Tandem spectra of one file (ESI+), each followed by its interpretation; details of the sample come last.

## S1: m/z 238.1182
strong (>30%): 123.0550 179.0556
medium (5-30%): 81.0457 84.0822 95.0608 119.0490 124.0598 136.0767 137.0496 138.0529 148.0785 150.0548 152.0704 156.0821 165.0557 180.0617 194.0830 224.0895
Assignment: Low-mass fragments fit 136.0767 C8H10NO+, 95.0608 C5H7N2+, 81.0457 C4H5N2+. Often a marker: 136.0767 (tyrosine immonium); isomers are possible. Formula: undetermined. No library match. tR 26 s.

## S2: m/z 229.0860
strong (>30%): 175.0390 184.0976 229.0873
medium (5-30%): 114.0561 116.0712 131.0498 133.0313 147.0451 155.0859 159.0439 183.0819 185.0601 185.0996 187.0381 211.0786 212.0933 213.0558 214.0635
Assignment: The ion is C14H13O3+. tR 41 s.

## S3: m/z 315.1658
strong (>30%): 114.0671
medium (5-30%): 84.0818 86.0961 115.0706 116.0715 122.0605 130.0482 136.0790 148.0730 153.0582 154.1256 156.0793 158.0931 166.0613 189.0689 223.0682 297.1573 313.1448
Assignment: Low-mass fragments fit 158.0931 C6H12N3O2+, 122.0605 C7H8NO+, 116.0715 C5H10NO2+, 86.0961 C5H12N+, 84.0818 C5H10N+. Candidate ion formulas, none certain: C13H23N4O5+ (score 0.42, explains 68%). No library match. tR 42 s.

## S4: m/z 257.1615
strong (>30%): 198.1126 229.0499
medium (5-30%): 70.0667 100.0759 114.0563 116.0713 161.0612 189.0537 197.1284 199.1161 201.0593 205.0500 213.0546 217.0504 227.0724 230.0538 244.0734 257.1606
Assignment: C11H21N4O3+; most likely C11H20N4O3 as [M+H]+. No structure assigned. A better scan would help confirm this. Estimated probability 0.89. tR 47 s.
Chance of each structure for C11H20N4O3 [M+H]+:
16% N=C(N)NCCCCC(=O)N1CCCC1C(=O)O (in silico)
84% not listed
Peaks:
100.0759 = C5H10NO+
114.0563 = C5H8NO2+
116.0713 = C5H10NO2+
197.1284 = C10H17N2O2+ (loss of CH4N2O)
198.1126 = C10H16NO3+ (loss of CH5N3)
257.1606 = C11H21N4O3+ (precursor)

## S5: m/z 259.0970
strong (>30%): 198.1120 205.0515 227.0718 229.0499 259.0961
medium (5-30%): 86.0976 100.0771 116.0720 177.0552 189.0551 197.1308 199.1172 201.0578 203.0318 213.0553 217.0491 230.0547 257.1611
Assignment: Mass differences fit CH4O to 227.0718, C2H6O to 213.0553. Formula: undetermined. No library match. tR 48 s.

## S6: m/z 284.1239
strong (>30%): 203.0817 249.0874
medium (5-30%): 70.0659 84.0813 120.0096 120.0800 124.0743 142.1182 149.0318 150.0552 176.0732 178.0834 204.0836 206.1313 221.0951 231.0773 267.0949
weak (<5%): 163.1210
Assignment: Mass differences fit H2O + NH3 to 249.0874. Candidate ion formulas, none certain: C12H18N3O5+ (score 0.61, explains 60%). Top candidate: [M+H]+ of C12H17N3O5. Assuming C12H18N3O5+: peaks explained: 249.0874 C12H13N2O4+, 231.0773 C12H11N2O3+, 203.0817 C11H11N2O2+, 178.0834 C5H12N3O4+, 150.0552 C8H8NO2+, 84.0813 C5H10N+, 70.0659 C4H8N+. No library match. tR 50 s.

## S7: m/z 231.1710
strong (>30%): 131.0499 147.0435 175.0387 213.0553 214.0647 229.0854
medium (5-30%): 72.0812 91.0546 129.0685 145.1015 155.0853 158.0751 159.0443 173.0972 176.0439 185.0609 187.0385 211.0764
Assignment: C11H23N2O3+; most likely C11H22N2O3 as [M+H]+. No structure assigned. Much of the strong signal is not assigned to this ion. tR 55 s.

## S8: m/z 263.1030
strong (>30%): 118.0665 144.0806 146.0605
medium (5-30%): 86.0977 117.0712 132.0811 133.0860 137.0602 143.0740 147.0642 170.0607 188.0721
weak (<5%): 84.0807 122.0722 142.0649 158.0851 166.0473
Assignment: [M+H]+ of C13H14N2O4; a weak lead is Konbamidin, O=C(O)CNC(Cc1c[nH]c2ccccc12)C(=O)O or something close to it. Estimated probability 0.61. tR 62 s.
Chance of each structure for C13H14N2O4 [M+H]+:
33% Konbamidin, O=C(O)CNC(Cc1c[nH]c2ccccc12)C(=O)O
67% not listed
Peaks:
84.0807 = C5H10N+
117.0712 = C9H9+
118.0665 = C8H8N+
132.0811 = C9H10N+
137.0602 = C8H9O2+
142.0649 = C10H8N+
143.0740 = C10H9N+•
144.0806 = C10H10N+
146.0605 = C9H8NO+
170.0607 = C11H8NO+ (loss of C2H7NO3)
188.0721 = C11H10NO2+ (loss of C2H5NO2)

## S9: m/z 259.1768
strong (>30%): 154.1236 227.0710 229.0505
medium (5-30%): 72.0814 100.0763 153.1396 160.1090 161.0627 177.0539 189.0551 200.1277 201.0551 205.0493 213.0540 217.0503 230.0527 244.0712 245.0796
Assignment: Low-mass fragments fit 154.1236 C9H16NO+, 153.1396 C9H17N2+, 100.0763 C5H10NO+, 72.0814 C4H10N+. Formula: undetermined. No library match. tR 65 s.

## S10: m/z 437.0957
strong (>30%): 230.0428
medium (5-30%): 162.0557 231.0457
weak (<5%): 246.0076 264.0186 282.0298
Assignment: Best ion formula, uncertain: C20H18N2NaO8+. Estimated probability 0.87. tR 99 s.
Peaks:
162.0557 = C9H8NO2+
230.0428 = C10H9NNaO4+

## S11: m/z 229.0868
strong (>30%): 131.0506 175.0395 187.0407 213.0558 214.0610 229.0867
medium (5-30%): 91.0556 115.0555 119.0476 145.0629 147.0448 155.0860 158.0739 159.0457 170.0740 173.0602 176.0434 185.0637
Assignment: Best ion formula, uncertain: C14H13O3+. The call may need more than this one scan. Estimated probability 0.58. tR 108 s.
Chance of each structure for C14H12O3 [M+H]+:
10% Seselin, CC1(C)C=Cc2c(ccc3ccc(=O)oc23)O1
6% Xanthyletin, CC1(C)C=Cc2cc3ccc(=O)oc3cc2O1
84% not listed
Peaks:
91.0556 = C7H7+
115.0555 = C9H7+
131.0506 = C9H7O+ (loss of C5H6O2)
147.0448 = C9H7O2+ (loss of C5H6O)
155.0860 = C12H11+ (loss of C2H2O3)
159.0457 = C10H7O2+ (loss of C4H6O)
173.0602 = C11H9O2+ (loss of C3H4O)
175.0395 = C10H7O3+ (loss of C4H6)
213.0558 = C13H9O3+ (loss of CH4)
229.0867 = C14H13O3+ (precursor)

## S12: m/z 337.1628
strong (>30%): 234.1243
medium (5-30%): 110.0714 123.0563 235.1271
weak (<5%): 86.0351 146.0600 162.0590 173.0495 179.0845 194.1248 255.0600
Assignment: Best ion formula, uncertain: C14H21N6O4+. Another ion of the same compound would help confirm this. Estimated probability 0.50. tR 134 s.
Peaks:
110.0714 = C5H8N3+
123.0563 = C6H7N2O+
234.1243 = C12H16N3O2+

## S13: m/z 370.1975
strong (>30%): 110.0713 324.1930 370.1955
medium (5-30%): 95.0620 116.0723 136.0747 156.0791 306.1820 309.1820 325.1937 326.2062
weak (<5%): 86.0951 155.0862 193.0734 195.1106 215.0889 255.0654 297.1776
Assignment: Mass differences fit CH2O2 to 324.1930. Candidate ion formulas, none certain: C17H28N3O6+ (score 0.74, explains 55%). Top candidate: [M+H]+ of C17H27N3O6. Assuming C17H28N3O6+: fragments: 324.1930 C16H26N3O4+, 309.1820 C16H25N2O4+, 306.1820 C16H24N3O3+, 110.0713 C5H8N3+. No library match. tR 145 s.

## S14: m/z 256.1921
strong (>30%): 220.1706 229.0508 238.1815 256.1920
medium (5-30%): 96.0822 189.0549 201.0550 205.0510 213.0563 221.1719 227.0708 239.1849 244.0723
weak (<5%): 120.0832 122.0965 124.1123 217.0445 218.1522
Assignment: C14H26NO3+; most likely C14H25NO3 as [M+H]+. No structure assigned. Estimated probability 0.87. tR 146 s.
Peaks:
122.0965 = C8H12N+
124.1123 = C8H14N+
220.1706 = C14H22NO+ (loss of 2 H2O)
238.1815 = C14H24NO2+ (loss of H2O)
256.1920 = C14H26NO3+ (precursor)

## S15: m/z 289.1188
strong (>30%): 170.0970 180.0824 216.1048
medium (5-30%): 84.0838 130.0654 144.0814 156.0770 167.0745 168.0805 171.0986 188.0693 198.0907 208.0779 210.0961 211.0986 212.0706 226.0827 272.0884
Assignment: Best ion formula, uncertain: C15H17N2O4+. The call may need more than this one scan. Estimated probability 0.74. tR 148 s.
Chance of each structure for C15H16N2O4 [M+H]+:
31% O=C(O)CCC1NC(C(=O)O)Cc2c1[nH]c1ccccc21
6% O=C(O)CCC1(C(=O)O)NCCc2c1[nH]c1ccccc21
63% not listed
Peaks:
130.0654 = C9H8N+
144.0814 = C10H10N+
168.0805 = C12H10N+
170.0970 = C12H12N+
180.0824 = C13H10N+
212.0706 = C13H10NO2+ (loss of C2H7NO2)

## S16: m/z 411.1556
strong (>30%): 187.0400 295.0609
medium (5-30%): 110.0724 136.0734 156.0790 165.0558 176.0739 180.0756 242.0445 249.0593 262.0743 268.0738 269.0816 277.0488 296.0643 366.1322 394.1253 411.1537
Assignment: Best ion formula, uncertain: C22H23N2O6+. Estimated probability 0.54. tR 148 s.
Chance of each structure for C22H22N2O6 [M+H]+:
11% NCCCCNC(=O)Cc1c(-c2ccc3c(c2)OCO3)oc2cc3c(cc12)OCO3 (in silico)
89% not listed
Peaks:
165.0558 = C9H9O3+
187.0400 = C11H7O3+
269.0816 = C16H13O4+
295.0609 = C17H11O5+
411.1537 = C22H23N2O6+ (precursor)

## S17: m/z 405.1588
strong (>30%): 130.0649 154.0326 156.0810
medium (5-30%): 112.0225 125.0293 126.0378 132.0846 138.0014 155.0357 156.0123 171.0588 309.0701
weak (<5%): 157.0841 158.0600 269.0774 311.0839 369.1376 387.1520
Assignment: Low-mass fragments fit 156.0810 C11H10N+, 130.0649 C9H8N+. Often a marker: 130.0649 (indole methylene); isomers are possible. Formula: undetermined. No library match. tR 148 s.

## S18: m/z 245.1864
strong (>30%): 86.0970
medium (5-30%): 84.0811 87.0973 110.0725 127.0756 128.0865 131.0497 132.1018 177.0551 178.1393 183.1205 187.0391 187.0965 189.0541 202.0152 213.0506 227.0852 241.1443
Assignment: [M+H]+ of C12H24N2O3; a weak lead is Leucylleucine, CC(C)CC(N)C(=O)NC(CC(C)C)C(=O)O or something close to it. Estimated probability 0.58. tR 155 s.
Chance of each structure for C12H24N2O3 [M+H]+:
28% Leucylleucine, CC(C)CC(N)C(=O)NC(CC(C)C)C(=O)O
7% H-Leu-Ile-OH, CCC(C)C(NC(=O)C(N)CC(C)C)C(=O)O
5% 2-[[(2S)-2-amino-4-methylpentanoyl]amino]hexanoic acid, CCCCC(NC(=O)C(N)CC(C)C)C(=O)O
60% not listed
Peaks:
84.0811 = C5H10N+
86.0970 = C5H12N+
127.0756 = C7H11O2+
131.0497 = C9H7O+
132.1018 = C6H14NO2+

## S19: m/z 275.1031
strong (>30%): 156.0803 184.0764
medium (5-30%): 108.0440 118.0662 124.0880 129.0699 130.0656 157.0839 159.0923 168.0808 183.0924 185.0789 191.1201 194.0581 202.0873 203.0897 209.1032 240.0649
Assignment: Low-mass fragments fit 159.0923 C10H11N2+, 130.0656 C9H8N+, 129.0699 C10H9+, 118.0662 C8H8N+. Often a marker: 159.0923 (tryptophan immonium), 130.0656 (indole methylene); isomers are possible. Formula: undetermined. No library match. tR 160 s.

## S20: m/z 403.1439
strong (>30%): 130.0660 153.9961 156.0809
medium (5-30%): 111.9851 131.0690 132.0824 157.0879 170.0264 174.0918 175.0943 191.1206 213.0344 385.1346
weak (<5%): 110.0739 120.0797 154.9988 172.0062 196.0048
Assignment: Best ion formula, uncertain: C19H23N4O4S+. Estimated probability 0.54. tR 162 s.
Peaks:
111.9851 = C4H2NOS+
130.0660 = C9H8N+
153.9961 = C6H4NO2S+
156.0809 = C11H10N+
174.0918 = C11H12NO+
385.1346 = C19H21N4O3S+ (loss of H2O)

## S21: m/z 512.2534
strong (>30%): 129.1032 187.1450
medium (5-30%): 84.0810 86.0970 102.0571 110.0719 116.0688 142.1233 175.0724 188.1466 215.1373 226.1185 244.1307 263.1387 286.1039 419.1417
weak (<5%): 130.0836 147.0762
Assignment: Low-mass fragments fit 142.1233 C8H16NO+, 129.1032 C6H13N2O+, 110.0719 C5H8N3+, 86.0970 C5H12N+, 84.0810 C5H10N+. Formula: undetermined. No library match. tR 174 s.

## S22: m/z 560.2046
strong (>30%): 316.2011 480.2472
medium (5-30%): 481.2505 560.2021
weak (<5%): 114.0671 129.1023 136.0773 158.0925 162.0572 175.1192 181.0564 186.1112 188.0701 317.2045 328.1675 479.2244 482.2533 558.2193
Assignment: C25H35N3NaO8S+; most likely C25H35N3O8S as [M+Na]+. No structure assigned. Another ion of the same compound would help confirm this. Estimated probability 0.80. tR 176 s.
Peaks:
316.2011 = C16H27N3NaO2+
480.2472 = C25H35N3NaO5+ (loss of SO3)
560.2021 = C25H35N3NaO8S+ (precursor)

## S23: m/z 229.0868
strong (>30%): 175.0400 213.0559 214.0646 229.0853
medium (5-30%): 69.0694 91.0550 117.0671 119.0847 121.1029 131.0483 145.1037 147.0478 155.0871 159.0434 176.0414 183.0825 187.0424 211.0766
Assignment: Mass differences fit H2O to 211.0766, CH2O2 to 183.0825, C2H2O3 to 155.0871. Low-mass fragments fit 91.0550 C7H7+. Often a marker: 91.0550 (benzyl or tropylium); isomers are possible. Formula: undetermined. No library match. tR 179 s.

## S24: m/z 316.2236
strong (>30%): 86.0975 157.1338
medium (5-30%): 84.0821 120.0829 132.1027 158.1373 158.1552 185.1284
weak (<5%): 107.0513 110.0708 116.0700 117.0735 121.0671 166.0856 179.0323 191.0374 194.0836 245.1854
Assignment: Best ion formula, uncertain: C15H30N3O4+. A better scan would help confirm this. Estimated probability 0.81. tR 183 s.
Peaks:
86.0975 = C5H12N+
110.0708 = C5H8N3+
132.1027 = C6H14NO2+
157.1338 = C8H17N2O+
158.1552 = C9H20NO+
185.1284 = C9H17N2O2+

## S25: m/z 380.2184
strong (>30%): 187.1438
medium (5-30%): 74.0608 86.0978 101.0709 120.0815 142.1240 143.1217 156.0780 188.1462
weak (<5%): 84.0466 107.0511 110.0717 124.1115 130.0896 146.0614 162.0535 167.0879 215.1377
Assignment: [M+H]+ of C19H29N3O5; a weak lead is Thr-Ile-Phe, CCC(C)C(NC(=O)C(N)C(C)O)C(=O)NC(Cc1ccccc1)C(=O)O or something close to it. Likely class: Polypeptides. A better scan would help confirm this. Estimated probability 0.52. tR 188 s.
Chance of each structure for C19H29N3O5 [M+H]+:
7% Thr-Ile-Phe, CCC(C)C(NC(=O)C(N)C(C)O)C(=O)NC(Cc1ccccc1)C(=O)O
4% Ile-Thr-Phe, CCC(C)C(N)C(=O)NC(C(=O)NC(Cc1ccccc1)C(=O)O)C(C)O
4% Leu-Thr-Phe, CC(C)CC(N)C(=O)NC(C(=O)NC(Cc1ccccc1)C(=O)O)C(C)O
3% Thr-Leu-Phe, CC(C)CC(NC(=O)C(N)C(C)O)C(=O)NC(Cc1ccccc1)C(=O)O
82% not listed
Peaks:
74.0608 = C3H8NO+
86.0978 = C5H12N+
101.0709 = C4H9N2O+
110.0717 = C5H8N3+
120.0815 = C8H10N+
142.1240 = C8H16NO+
156.0780 = C6H10N3O2+
187.1438 = C9H19N2O2+

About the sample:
Source: Mus musculus
Acquired on: maXis
Study design: Fecal metabolomics of mice in a study of how CRTAM modulation affects the balance between gut microbiota and the mucosal immune system, at baseline and during enteric Salmonella infection. Fecal samples were collected from individual mice at several days around infection, alongside extraction blanks.
This injection: health: healthy; time: day 10; extract: 50% methanol; sex: female; material: feces; treatment: Salmonella infection; method: C18 reverse phase, positive ESI, Bruker maXis Impact
Study: SEED - Mouse Fecal Samples
Repository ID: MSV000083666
